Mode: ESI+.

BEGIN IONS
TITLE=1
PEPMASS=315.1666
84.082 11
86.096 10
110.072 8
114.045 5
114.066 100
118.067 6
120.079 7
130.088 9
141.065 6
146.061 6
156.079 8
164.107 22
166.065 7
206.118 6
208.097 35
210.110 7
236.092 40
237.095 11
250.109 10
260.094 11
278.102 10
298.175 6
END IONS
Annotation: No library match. No confident formula. Fragments with one fitting formula: 164.107 C10H14NO+, 114.066 C4H8N3O+, 110.072 C5H8N3+, 86.096 C5H12N+. Observed at 3.5 min.

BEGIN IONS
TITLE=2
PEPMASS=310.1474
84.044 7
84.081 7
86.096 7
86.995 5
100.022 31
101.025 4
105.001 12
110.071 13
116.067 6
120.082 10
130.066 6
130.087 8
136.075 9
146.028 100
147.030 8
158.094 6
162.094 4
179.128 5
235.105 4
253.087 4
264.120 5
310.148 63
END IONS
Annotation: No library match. Candidate ion formulas, none certain: C16H24NO3S+ (score 0.51, explains 51%). If right, neutral C16H23NO3S, [M+H]+. Under C16H24NO3S+: main product ions: 162.094 C7H16NOS+, 146.028 C5H8NO2S+, 136.075 C8H10NO+, 130.087 C6H12NO2+, 130.066 C9H8N+, 105.001 C3H5O2S+, 100.022 C4H6NS+, 86.096 C5H12N+, 84.081 C5H10N+, 84.044 C4H6NO+. Observed at 3.5 min.

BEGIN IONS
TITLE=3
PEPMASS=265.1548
70.067 8
72.082 22 C4H10N+
86.095 4
91.056 3
103.056 7
105.072 3
110.070 8
116.069 12
120.081 100 C8H10N+
121.084 6
131.050 3
134.097 4 C9H12N+
160.099 3
166.061 3
166.086 9 C9H12NO2+ (loss of C5H9NO)
177.064 4
178.088 4
265.156 3 C14H21N2O3+ (precursor)
END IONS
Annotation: Ion C14H21N2O3+, likely [M+H]+ of C14H20N2O3; structure open. Likely class: Carboxylic acids and derivatives. A better scan would help confirm this. Observed at 3.4 min.

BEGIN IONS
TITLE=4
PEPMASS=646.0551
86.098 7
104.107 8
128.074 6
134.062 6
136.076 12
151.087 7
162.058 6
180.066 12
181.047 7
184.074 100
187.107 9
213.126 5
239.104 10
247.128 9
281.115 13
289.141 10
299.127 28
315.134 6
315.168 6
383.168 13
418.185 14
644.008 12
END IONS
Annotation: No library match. No confident formula. Fragments with one fitting formula: 151.087 C8H11N2O+, 136.076 C8H10NO+, 104.107 C5H14NO+. Observed at 3.4 min.

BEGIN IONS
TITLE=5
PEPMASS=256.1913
84.084 3
96.082 4 C6H10N+
105.056 3
106.066 5
107.049 4 C7H7O+
110.066 4
119.086 3 C9H11+
120.080 9 C8H10N+
122.096 3 C8H12N+
124.113 4
132.045 5
136.108 3
155.001 3
198.928 5
216.941 10
220.170 41 C14H22NO+ (loss of 2 H2O)
221.174 4
234.954 11
238.180 62 C14H24NO2+ (loss of H2O)
239.187 6
252.957 4
256.192 100 C14H26NO3+ (precursor)
END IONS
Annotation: Ion formula probably C14H26NO3+. Observed at 3.5 min.

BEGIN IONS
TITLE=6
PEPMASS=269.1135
84.081 16 C5H10N+
91.055 7 C7H7+
110.072 10
120.082 10 C8H10N+
132.082 10 C9H10N+
134.096 100 C9H12N+
135.099 9
148.086 5
156.077 6
161.108 13 C10H13N2+
178.086 77 C10H12NO2+ (loss of C2H5NO3)
179.091 12
190.023 6
205.098 31 C11H13N2O2+ (loss of CH2O2 + H2O)
229.052 5
267.139 6
END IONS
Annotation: Tentatively Ser-Tyr, NC(CO)C(=O)NC(Cc1ccc(O)cc1)C(=O)O or a related isomer (C12H16N2O5, [M+H]+). The call may need more than this one scan. Observed at 3.4 min.
Ranked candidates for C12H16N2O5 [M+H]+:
  42% Ser-Tyr, NC(CO)C(=O)NC(Cc1ccc(O)cc1)C(=O)O
  58% something else

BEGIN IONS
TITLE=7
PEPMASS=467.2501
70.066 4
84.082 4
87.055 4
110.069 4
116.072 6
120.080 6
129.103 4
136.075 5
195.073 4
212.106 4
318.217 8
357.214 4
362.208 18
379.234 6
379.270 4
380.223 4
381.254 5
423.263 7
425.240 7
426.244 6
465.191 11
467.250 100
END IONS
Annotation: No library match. No confident formula. Precursor loses C2H2O to 425.240. Fragments with one fitting formula: 87.055 C3H7N2O+, 70.066 C4H8N+. Often a marker: 70.066 (proline immonium); isomers are possible. Observed at 3.4 min.

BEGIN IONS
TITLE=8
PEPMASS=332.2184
72.082 19
74.062 13
84.080 7 C5H10N+
86.098 23
101.070 14 C4H9N2O+
105.058 14 C7H7N+•
110.070 18
114.067 7
116.067 8
120.082 10 C8H10N+
128.106 21 C7H14NO+
129.101 15
130.084 11
132.044 27 C8H6NO+
143.118 7 C7H15N2O+
155.119 8 C8H15N2O+
156.102 8 C8H14NO2+
173.129 100 C8H17N2O2+
188.070 11
189.107 8
244.108 10
330.122 33
END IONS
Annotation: Ion formula probably C15H30N3O5+. Observed at 3.5 min.
Ranked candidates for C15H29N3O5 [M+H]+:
  20% Ser-Ile-Ile, CCC(C)C(NC(=O)C(NC(=O)C(N)CO)C(C)CC)C(=O)O
  9% Thr-Val-Ile, CCC(C)C(NC(=O)C(NC(=O)C(N)C(C)O)C(C)C)C(=O)O
  8% Thr-Val-Leu, CC(C)CC(NC(=O)C(NC(=O)C(N)C(C)O)C(C)C)C(=O)O
  3% Ser-Ile-Leu, CCC(C)C(NC(=O)C(N)CO)C(=O)NC(CC(C)C)C(=O)O
  60% something else

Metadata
Source: Mus musculus
Mass spectrometer: maXis
Study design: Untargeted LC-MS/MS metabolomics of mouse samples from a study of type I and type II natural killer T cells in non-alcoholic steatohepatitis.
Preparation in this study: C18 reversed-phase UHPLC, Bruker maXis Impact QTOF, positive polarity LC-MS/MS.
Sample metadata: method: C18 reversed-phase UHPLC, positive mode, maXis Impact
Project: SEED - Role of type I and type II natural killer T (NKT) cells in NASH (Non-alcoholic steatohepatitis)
